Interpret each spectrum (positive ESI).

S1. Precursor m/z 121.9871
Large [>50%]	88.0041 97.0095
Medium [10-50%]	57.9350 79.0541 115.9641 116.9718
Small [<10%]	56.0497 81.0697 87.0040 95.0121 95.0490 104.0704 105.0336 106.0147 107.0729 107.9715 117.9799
No confident formula. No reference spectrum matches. tR 1.1 min.

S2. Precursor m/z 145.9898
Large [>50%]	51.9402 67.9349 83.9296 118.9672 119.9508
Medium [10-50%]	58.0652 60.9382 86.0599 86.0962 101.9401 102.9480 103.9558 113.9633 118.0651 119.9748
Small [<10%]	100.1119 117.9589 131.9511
Reads as inorganic or metal-containing ion. (p = 0.80). tR 1.1 min.

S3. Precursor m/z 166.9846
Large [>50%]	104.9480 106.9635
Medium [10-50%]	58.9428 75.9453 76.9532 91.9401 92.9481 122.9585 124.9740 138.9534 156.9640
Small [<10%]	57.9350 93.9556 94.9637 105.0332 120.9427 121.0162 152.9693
Reads as inorganic or metal-containing ion. (p = 0.80). tR 1.1 min.

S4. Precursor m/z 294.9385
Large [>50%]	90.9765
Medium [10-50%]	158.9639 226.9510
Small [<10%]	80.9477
Reads as inorganic or metal-containing ion. (p = 0.80). tR 1.1 min.

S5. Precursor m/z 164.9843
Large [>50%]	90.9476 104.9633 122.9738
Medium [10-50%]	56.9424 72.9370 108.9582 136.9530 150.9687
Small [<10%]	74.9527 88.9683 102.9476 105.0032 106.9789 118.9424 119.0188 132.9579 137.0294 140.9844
Reads as inorganic or metal-containing ion. (p = 0.80). tR 1.1 min.

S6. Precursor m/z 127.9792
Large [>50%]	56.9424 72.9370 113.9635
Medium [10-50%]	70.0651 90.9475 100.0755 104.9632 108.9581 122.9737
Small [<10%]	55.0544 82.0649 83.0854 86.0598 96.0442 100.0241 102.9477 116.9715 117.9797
Reads as inorganic or metal-containing ion. (p = 0.80). tR 1.1 min.

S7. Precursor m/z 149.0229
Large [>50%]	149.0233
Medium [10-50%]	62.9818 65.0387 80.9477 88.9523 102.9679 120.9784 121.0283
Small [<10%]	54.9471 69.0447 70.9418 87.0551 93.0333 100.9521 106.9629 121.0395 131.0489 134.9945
Composition C8H5O3+; not identified further. This scan alone may not settle the call. tR 1.1 min.

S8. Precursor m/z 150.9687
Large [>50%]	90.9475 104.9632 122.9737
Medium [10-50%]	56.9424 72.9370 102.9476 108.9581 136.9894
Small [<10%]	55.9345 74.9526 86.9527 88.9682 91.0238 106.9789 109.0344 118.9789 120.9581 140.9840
Reads as inorganic or metal-containing ion. (p = 0.80). tR 1.1 min.

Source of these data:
Instrument: Q Exactive
Run type: blank
Data set: BAAT knockout mouse metabolome
